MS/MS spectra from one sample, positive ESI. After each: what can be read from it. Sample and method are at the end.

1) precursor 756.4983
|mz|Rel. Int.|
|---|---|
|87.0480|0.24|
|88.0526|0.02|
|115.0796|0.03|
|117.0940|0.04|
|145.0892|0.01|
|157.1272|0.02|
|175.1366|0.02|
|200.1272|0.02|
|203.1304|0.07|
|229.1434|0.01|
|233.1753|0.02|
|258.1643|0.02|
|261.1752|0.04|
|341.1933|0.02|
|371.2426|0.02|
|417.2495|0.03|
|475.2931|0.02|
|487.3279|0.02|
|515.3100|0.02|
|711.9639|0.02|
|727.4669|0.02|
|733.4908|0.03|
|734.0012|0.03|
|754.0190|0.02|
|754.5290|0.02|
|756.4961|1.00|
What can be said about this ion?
Tentative composition C40H70NO12+. This scan alone may not settle the call. RT 9.6 min.

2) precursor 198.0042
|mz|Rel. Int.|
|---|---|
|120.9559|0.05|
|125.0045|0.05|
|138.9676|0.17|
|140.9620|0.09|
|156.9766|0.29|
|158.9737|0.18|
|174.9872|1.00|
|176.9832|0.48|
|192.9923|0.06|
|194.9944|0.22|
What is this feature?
Likely inorganic or metal-containing ion. (p = 0.80). RT 2.8 min.

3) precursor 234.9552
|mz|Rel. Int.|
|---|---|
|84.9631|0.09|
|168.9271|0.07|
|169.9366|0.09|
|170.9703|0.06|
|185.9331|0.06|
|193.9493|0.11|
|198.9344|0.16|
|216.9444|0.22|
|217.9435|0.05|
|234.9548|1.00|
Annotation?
Likely inorganic or metal-containing ion. (p = 0.80). RT 3.8 min.

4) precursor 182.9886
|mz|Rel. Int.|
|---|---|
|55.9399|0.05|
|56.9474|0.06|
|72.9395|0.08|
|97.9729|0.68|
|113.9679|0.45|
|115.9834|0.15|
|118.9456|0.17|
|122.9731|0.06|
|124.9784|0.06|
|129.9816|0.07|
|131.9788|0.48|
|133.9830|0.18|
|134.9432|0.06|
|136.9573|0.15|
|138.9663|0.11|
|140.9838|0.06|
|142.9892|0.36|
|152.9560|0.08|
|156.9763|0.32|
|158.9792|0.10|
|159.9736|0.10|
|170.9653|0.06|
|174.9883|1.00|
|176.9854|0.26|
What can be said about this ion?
Likely inorganic or metal-containing ion. (p = 0.80). RT 0.2 min.

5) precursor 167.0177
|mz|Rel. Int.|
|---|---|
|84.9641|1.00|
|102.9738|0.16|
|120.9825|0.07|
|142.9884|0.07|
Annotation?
Likely inorganic or metal-containing ion. (p = 0.80). RT 2.9 min.

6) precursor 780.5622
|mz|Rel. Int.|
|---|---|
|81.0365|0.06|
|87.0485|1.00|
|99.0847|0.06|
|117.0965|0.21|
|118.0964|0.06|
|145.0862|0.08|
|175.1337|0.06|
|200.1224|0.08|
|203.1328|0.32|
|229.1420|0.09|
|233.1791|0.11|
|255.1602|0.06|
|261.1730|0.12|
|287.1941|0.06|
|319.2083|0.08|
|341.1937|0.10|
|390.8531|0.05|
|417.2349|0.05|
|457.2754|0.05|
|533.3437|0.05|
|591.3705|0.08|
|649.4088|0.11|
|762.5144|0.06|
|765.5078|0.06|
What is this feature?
Tentative composition C44H79NO8P+. This scan alone may not settle the call. Much of the strong signal is not assigned to this ion. RT 9.8 min.

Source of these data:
Instrument: impact
Sample metadata: method: LC-MS C18 positive ESI, maXis Impact; run type: blank
Accession: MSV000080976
